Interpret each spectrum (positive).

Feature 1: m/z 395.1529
81.0714 4 C6H9+
85.0279 8 C4H5O2+
95.0874 4 C7H11+
97.0629 4
107.0499 66 C7H7O+
107.0871 4 C8H11+
123.0438 4
147.1180 5 C11H15+
153.0557 26 C8H9O3+
159.1194 6
161.1333 4 C12H17+
165.0554 5 C9H9O3+
177.0549 27 C10H9O3+
183.0668 25 C9H11O4+
195.0667 100 C10H11O4+
196.0698 16
207.0678 15 C11H11O4+
283.0991 9 C17H15O4+
289.1052 7 C16H17O5+
301.1088 24 C17H17O5+ (C6H6O lost)
Annotation?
[M+H]+ of C23H22O6; best candidate, uncertain: COc1cc(O)c(Cc2ccccc2O)c(O)c1C(=O)CCc1ccc(O)cc1. Likely class: Diarylheptanoids. Confidence 0.56. Elutes at 5.9 min.
Possible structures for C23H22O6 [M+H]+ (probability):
COc1cc(O)c(Cc2ccccc2O)c(O)c1C(=O)CCc1ccc(O)cc1: 0.56
none of these: 0.44

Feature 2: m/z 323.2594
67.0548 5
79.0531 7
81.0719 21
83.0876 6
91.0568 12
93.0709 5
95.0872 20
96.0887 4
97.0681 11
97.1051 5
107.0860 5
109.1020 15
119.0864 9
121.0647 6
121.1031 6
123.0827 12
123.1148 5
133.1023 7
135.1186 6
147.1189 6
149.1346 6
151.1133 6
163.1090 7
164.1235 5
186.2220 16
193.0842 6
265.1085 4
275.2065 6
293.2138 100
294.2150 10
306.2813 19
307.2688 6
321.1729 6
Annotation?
Tentative composition C18H36NaO3+. This scan alone may not settle the call. Much of the strong signal is not assigned to this ion. Elutes at 7.2 min.

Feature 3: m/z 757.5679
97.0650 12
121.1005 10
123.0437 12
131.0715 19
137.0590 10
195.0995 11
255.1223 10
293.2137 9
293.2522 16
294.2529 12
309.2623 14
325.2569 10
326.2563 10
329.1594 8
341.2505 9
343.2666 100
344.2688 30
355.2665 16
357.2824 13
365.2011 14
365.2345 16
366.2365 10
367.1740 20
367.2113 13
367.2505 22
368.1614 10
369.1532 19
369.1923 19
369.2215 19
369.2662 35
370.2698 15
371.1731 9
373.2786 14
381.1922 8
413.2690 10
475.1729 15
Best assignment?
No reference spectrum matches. Formula candidates: C46H77O8+ 0.14. Elutes at 5.8 min.

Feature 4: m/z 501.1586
107.0495 94 C7H7O+
109.1016 12 C8H13+
123.0444 18
133.1014 12 C10H13+
137.0593 17 C8H9O2+
139.0390 9 C7H7O3+
147.1188 18 C11H15+
151.0415 21
161.1341 12
165.0192 27 C8H5O4+
173.1330 8 C13H17+
177.0193 84 C9H5O4+
178.0237 8
179.0695 10 C10H11O3+
191.0367 11 C10H7O4+
195.0305 35 C9H7O5+
195.1006 9 C11H15O3+
207.0344 8
223.0966 8 C12H15O4+
243.0673 12 C14H11O4+
245.0847 26
255.0696 24
259.0612 19 C14H11O5+
267.0685 14 C16H11O4+
271.0618 55 C15H11O5+
272.0643 11
289.0742 11 C15H13O6+
301.0731 28 C16H13O6+
313.0728 43 C17H13O6+
334.2448 11
377.1043 13 C22H17O6+
395.1176 31 C22H19O7+
407.1159 22 C23H19O7+ (C6H6O lost)
498.2860 10
499.2589 11
499.3406 100
Identity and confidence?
Likely formula C29H24O8 ([M+H]+, ion C29H25O8+). This scan alone may not settle the call. Confidence 0.89. Elutes at 5.6 min.
Possible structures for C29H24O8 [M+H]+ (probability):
gericudranin D, O=C1c2c(O)c(Cc3ccc(O)cc3)c(O)c(Cc3ccc(O)cc3)c2OC(c2ccc(O)cc2)C1O: 0.12
none of these: 0.88

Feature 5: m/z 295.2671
69.0721 15
79.0547 12 C6H7+
81.0712 48 C6H9+
83.0869 36 C6H11+
91.0564 22 C7H7+
93.0714 30 C7H9+
95.0865 100 C7H11+
97.0666 19 C6H9O+
97.1018 27 C7H13+
105.0715 41 C8H9+
107.0869 35 C8H11+
109.0655 11 C7H9O+
109.1026 45 C8H13+
111.0823 14 C7H11O+
119.0868 48 C9H11+
121.1020 40 C9H13+
123.0807 18 C8H11O+
123.1178 26 C9H15+
133.1028 74 C10H13+
135.1178 34 C10H15+
137.0978 13 C9H13O+
137.1334 20 C10H17+
139.1144 17
147.1173 46 C11H15+
149.1341 38 C11H17+
151.1124 10 C10H15O+
151.1483 13 C11H19+
161.1342 37 C12H17+
163.1490 18 C12H19+
165.1293 13 C11H17O+
175.1500 31
189.1671 15
245.2285 43 C18H29+ (CH6O2 lost)
263.2406 15 C18H31O+ (CH4O lost)
267.0038 10
281.0550 10
What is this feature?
A weak lead: FA 18:1;O methyl ester, C19H36O3, [M+H-H2O]+. This scan alone may not settle the call. Confidence 0.52. Elutes at 7.7 min.

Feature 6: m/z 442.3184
109.1030 9 C8H13+
119.0858 9 C9H11+
131.0726 27
133.0616 10
133.1010 14 C10H13+
135.0817 8 C9H11O+
137.0601 21 C8H9O2+
145.1011 14 C11H13+
157.1012 11 C12H13+
159.1181 8 C12H15+
161.1326 10 C12H17+
171.1176 14 C13H15+
175.1131 7 C12H15O+
183.1167 7 C14H15+
185.1336 6 C14H17+
211.1493 8 C16H19+
213.1648 11 C16H21+
229.1606 8 C16H21O+
231.1147 26
239.1796 15 C18H23+
251.1764 7
253.1526 6
259.1688 6
261.1484 10
285.1857 94
286.1901 11
300.1242 7
335.2372 12
340.1924 12
353.2501 27 C24H33O2+ (H11NO4 lost)
354.2531 6
371.2592 100 C24H35O3+ (H9NO3 lost)
372.2624 24
373.2641 7
389.2687 16 C24H37O4+ (2 H2O + NH3 lost)
400.2143 17
Which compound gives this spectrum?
Tentative composition C24H44NO6+. Confidence 0.66. Elutes at 4.7 min.

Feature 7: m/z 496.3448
86.0975 5 C5H12N+
124.0403 28 C6H6NO2+
125.0013 6 C2H6O4P+
137.0591 5 C8H9O2+
149.0970 9 C10H13O+
179.0713 4 C10H11O3+
184.0749 100
185.0775 9
Best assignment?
Tentative composition C24H51NO7P+. Likely class: Glycerophospholipids. Confidence 0.76. Elutes at 6.6 min.

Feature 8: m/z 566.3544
146.0617 100 C9H8NO+
147.0652 8
147.1185 4 C11H15+
149.1342 5 C11H17+
161.1329 6 C12H17+
163.1479 5 C12H19+
174.0567 54 C10H8NO2+
175.0605 6
192.0677 67 C10H10NO3+
193.0712 6
197.0817 5 C10H13O4+
357.2829 19 C24H37O2+
358.2907 5
Identity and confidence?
Likely formula C34H47NO6 ([M+H]+, ion C34H48NO6+). Confidence 0.89. Elutes at 6.9 min.
Possible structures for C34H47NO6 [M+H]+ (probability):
CC(CCC(=O)O)C1CCC2C3C(O)CC4CC(OC(=O)CC5C(=O)Nc6ccccc65)CCC4(C)C3CCC12C (in silico): 0.17
CC(CCC(=O)O)C1CCC2C3CC(O)C4CC(OC(=O)CC5C(=O)Nc6ccccc65)CCC4(C)C3CCC12C (in silico): 0.05
none of these: 0.78

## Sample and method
Organism: Mus musculus
Instrument: maXis
Preparation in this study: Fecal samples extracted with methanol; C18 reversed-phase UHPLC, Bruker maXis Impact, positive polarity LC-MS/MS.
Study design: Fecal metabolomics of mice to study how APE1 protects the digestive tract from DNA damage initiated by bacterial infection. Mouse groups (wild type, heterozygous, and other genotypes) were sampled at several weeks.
Run details: method: C18 RP-UHPLC, positive mode, maXis Impact; extract: methanol; material: feces
Study: SEED Mouse Fecal
